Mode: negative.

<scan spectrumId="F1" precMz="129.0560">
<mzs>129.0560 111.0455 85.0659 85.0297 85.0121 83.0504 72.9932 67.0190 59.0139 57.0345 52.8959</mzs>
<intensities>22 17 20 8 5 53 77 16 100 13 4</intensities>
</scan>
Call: Tentative composition C6H9O3-. This spectrum alone may not be enough to confirm it. Energy setting: 27.5.
Peaks:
  129.0560 C6H9O3- precursor
  111.0455 C6H7O2- loss of H2O
  85.0659 C5H9O- loss of CO2
  85.0297 C4H5O2- loss of C2H4O
  83.0504 C5H7O- loss of CH2O2
  72.9932 C2HO3- loss of C4H8
  67.0190 C4H3O- loss of C2H6O2
  59.0139 C2H3O2- loss of C4H6O
  57.0345 C3H5O- loss of C3H4O2

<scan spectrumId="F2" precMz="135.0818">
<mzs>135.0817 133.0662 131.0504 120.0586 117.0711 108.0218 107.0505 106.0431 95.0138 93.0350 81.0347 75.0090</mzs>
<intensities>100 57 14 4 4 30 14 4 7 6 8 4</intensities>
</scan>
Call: Ion C9H11O-, likely [M-H]- of C9H12O; structure open. Energy setting: 27.5.

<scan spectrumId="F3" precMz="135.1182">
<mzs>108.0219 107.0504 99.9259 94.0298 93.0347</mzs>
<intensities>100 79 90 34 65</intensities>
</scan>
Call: Tentative composition C10H15-. Energy setting: 27.5.

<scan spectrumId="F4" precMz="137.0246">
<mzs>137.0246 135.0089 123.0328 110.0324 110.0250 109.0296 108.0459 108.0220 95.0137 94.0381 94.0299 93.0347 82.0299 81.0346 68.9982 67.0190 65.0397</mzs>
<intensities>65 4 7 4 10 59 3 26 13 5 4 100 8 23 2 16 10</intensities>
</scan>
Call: Tentatively 3,4-Dihydroxybenzaldehyde, O=Cc1ccc(O)c(O)c1 or a related isomer (C7H6O3, [M-H]-). Energy setting: 27.5.
Peaks:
  137.0246 C7H5O3- precursor
  109.0296 C6H5O2- loss of CO
  108.0220 C6H4O2-•
  95.0137 C5H3O2- loss of C2H2O
  93.0347 C6H5O- loss of CO2
  81.0346 C5H5O- loss of C2O2
  67.0190 C4H3O- loss of C3H2O2
  65.0397 C5H5- loss of C2O3
Possible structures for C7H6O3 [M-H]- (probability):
  3,4-Dihydroxybenzaldehyde, O=Cc1ccc(O)c(O)c1 (36%)
  4,5-dihydroxycyclohepta-2,4,6-trien-1-one, O=c1ccc(O)c(O)cc1 (7%)
  2,3-Dihydroxybenzaldehyde, O=Cc1cccc(O)c1O (7%)
  3,4-dihydroxycyclohepta-2,4,6-trien-1-one, O=c1cccc(O)c(O)c1 (6%)
  3H-1,2-benzodioxol-7-ol, Oc1cccc2c1OOC2 (4%)
  not listed (40%)

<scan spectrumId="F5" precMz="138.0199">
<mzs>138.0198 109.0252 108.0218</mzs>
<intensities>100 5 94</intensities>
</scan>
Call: Ion C6H4NO3-, likely [M-H]- of C6H5NO3; structure open. Energy setting: 27.5.

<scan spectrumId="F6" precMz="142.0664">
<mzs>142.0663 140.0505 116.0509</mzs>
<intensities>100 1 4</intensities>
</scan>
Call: Ion C10H8N-, likely [M-H]- of C10H9N; structure open. Energy setting: 27.5.
Peaks:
  142.0663 C10H8N- precursor
  116.0509 C8H6N- loss of C2H2

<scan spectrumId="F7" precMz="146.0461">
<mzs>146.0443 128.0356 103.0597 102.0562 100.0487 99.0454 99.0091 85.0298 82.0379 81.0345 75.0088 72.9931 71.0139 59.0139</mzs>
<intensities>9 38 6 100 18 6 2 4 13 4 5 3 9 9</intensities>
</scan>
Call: [M-H]- of C5H9NO4, probably glutamic acid, NC(CCC(=O)O)C(=O)O. Class: Carboxylic acids and derivatives. Energy setting: 27.5.
Peaks:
  128.0356 C5H6NO3- loss of H2O
  102.0562 C4H8NO2- loss of CO2
  85.0298 C4H5O2- loss of CH3NO2
  75.0088 C2H3O3- loss of C3H5NO
  71.0139 C3H3O2- loss of C2H5NO2
  59.0139 C2H3O2- acetate or sugar cross-ring ion
Possible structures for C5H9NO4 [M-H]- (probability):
  glutamic acid, NC(CCC(=O)O)C(=O)O (83%)
  not listed (17%)

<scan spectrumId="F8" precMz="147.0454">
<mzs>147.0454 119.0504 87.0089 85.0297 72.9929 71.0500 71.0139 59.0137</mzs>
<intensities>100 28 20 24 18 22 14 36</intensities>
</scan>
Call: Composition C9H7O2-; not identified further. Energy setting: 27.5.

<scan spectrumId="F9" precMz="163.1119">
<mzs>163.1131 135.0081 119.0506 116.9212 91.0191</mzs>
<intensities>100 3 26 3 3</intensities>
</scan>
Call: Ion C11H15O-, likely [M-H]- of C11H16O; structure open. Energy setting: 27.5.
Peaks:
  163.1131 C11H15O- precursor
  119.0506 C8H7O- loss of C3H8

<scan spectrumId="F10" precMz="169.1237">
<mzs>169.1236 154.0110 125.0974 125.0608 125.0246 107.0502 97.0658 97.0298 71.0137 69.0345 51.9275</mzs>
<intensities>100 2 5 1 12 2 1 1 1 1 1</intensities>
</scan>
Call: Composition C10H17O2-; not identified further. Energy setting: 27.5.

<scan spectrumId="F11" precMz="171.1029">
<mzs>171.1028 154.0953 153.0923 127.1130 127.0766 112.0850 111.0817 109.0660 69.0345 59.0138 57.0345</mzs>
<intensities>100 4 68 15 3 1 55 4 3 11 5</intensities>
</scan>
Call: Tentative composition C9H15O3-. This spectrum alone may not be enough to confirm it. Energy setting: 27.5.
Peaks:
  171.1028 C9H15O3- precursor
  153.0923 C9H13O2- loss of H2O
  127.1130 C8H15O- loss of CO2
  127.0766 C7H11O2- loss of C2H4O
  111.0817 C7H11O- loss of C2H4O2
  109.0660 C7H9O- loss of C2H6O2
  69.0345 C4H5O-
  59.0138 C2H3O2-
  57.0345 C3H5O-

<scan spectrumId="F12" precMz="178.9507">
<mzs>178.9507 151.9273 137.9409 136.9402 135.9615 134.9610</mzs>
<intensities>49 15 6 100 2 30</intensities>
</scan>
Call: Likely inorganic or metal-containing ion. Energy setting: 27.5.

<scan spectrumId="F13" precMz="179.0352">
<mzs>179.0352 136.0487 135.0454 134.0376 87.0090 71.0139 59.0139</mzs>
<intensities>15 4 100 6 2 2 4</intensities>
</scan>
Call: [M-H]- of C9H8O4, probably Caffeic acid, O=C(O)C=Cc1ccc(O)c(O)c1. Class: Cinnamic acids and derivatives. Energy setting: 27.5.
Peaks:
  179.0352 C9H7O4- precursor
  135.0454 C8H7O2- loss of CO2
Possible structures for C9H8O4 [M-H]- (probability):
  Caffeic acid, O=C(O)C=Cc1ccc(O)c(O)c1 (87%)
  not listed (13%)

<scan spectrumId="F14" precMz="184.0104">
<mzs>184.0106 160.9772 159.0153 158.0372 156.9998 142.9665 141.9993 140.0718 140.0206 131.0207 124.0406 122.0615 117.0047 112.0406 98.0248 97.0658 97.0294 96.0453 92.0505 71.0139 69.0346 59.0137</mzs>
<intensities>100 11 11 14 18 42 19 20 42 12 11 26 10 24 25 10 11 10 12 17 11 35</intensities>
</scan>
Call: Losses from the precursor: HCN to 156.9998, C2H2O to 141.9993, CO2 to 140.0206. Formula: undetermined. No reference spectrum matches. Energy setting: 27.5.

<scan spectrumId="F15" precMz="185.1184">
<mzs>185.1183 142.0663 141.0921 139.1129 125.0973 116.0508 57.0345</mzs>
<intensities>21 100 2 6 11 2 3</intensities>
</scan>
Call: Composition C10H17O3-; not identified further. Some main peaks are unassigned, so the spectrum may be mixed. Energy setting: 27.5.

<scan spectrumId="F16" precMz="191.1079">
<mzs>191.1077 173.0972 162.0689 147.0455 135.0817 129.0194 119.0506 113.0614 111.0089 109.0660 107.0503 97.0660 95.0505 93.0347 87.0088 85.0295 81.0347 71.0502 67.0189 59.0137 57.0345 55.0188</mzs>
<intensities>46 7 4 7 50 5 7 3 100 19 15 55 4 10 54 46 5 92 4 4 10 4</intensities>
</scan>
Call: Composition C12H15O2-; not identified further. Energy setting: 27.5.
Peaks:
  191.1077 C12H15O2- precursor
  173.0972 C12H13O- loss of H2O
  147.0455 C9H7O2- loss of C3H8
  135.0817 C9H11O- loss of C3H4O
  119.0506 C8H7O- loss of C4H8O
  109.0660 C7H9O- loss of C5H6O
  107.0503 C7H7O- loss of C5H8O
  97.0660 C6H9O- loss of C6H6O
  93.0347 C6H5O- loss of C6H10O
  85.0295 C4H5O2-
  81.0347 C5H5O-
  71.0502 C4H7O-
  67.0189 C4H3O-
  57.0345 C3H5O-
  55.0188 C3H3O-

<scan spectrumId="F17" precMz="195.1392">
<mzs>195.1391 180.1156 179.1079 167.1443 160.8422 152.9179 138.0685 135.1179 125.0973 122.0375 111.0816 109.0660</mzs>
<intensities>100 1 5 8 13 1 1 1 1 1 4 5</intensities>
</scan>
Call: Composition C12H19O2-; not identified further. Energy setting: 27.5.
Peaks:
  195.1391 C12H19O2- precursor
  179.1079 C11H15O2- loss of CH4
  167.1443 C11H19O- loss of CO
  125.0973 C8H13O- loss of C4H6O
  111.0816 C7H11O- loss of C5H8O
  109.0660 C7H9O- loss of C5H10O

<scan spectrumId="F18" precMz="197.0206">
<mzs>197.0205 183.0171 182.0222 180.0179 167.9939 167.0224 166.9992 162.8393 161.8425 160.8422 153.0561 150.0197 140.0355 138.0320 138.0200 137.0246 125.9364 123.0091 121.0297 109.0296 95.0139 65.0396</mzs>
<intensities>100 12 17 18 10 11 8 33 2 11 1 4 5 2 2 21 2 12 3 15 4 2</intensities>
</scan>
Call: Composition C7H5N2O5-; not identified further. Energy setting: 27.5.

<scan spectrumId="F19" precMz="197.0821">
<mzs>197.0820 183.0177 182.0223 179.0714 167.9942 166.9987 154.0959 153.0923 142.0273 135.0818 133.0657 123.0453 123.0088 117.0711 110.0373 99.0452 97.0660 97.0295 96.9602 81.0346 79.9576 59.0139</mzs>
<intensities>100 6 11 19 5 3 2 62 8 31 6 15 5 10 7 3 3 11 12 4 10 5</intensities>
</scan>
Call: Tentative composition C10H13O4-. This spectrum alone may not be enough to confirm it. Energy setting: 27.5.
Peaks:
  197.0820 C10H13O4- precursor
  179.0714 C10H11O3- loss of H2O
  153.0923 C9H13O2- loss of CO2
  142.0273 C6H6O4-•
  135.0818 C9H11O- loss of CH2O3
  133.0657 C9H9O- loss of CH2O2 + H2O
  123.0453 C7H7O2- loss of C3H6O2
  117.0711 C9H9- loss of CH4O4
  110.0373 C6H6O2-•
  99.0452 C5H7O2- loss of C5H6O2
  97.0660 C6H9O-
  97.0295 C5H5O2-
  81.0346 C5H5O-
  59.0139 C2H3O2-

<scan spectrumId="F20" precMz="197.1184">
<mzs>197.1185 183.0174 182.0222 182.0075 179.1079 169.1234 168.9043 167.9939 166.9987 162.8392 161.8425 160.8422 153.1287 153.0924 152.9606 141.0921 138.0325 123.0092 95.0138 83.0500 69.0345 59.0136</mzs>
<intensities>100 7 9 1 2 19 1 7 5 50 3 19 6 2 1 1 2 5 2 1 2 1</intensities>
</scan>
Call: Composition C11H17O3-; not identified further. Energy setting: 27.5.

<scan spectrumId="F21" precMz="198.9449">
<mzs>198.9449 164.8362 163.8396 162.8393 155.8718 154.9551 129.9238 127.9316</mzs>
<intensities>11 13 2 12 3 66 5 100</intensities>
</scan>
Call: Likely inorganic or metal-containing ion. Energy setting: 27.5.

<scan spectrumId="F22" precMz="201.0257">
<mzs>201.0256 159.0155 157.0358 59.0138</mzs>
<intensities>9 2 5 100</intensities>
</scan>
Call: Candidate ion formulas, none certain: C5H13O4S2- 0.13. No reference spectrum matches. Energy setting: 27.5.

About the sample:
Source given for the study: Lygodium japonicum
Acquired on: Q Exactive
Study: Reference metabolome of Lygodium japonicum, several tissues, redundant spectra removed
